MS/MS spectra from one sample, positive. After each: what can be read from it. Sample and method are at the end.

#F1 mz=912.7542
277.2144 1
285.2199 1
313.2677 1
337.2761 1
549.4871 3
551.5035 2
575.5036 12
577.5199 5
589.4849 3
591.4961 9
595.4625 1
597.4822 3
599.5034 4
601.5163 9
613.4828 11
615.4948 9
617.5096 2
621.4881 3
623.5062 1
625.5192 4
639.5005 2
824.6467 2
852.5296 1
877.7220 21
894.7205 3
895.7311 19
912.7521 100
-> Losses from the precursor: NH3 to 895.7311, H2O + NH3 to 877.7220. Tentative composition C57H100NO7+. Likely class: Glycerolipids. What was isolated is the M+2 isotope of that ion. Elutes at 551 s.

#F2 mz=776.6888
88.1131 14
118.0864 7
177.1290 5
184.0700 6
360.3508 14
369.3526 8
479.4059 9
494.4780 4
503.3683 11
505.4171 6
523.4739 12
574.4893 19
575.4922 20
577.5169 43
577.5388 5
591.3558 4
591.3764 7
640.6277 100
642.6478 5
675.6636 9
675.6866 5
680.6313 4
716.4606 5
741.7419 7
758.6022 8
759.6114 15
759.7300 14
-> By mass alone: 118.0864 C5H12NO2+, 88.1131 C5H14N+. No formula scored well. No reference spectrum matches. Elutes at 553 s.

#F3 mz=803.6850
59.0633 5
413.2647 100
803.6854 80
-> Tentative composition C49H91N2O6+. Another ion of the same compound would help confirm this. Elutes at 559 s.

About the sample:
Organism or sample type: Homo sapiens
Treatment: peak exercise
Clinical group: scleroderma, low risk of PAH
Material: plasma
Method: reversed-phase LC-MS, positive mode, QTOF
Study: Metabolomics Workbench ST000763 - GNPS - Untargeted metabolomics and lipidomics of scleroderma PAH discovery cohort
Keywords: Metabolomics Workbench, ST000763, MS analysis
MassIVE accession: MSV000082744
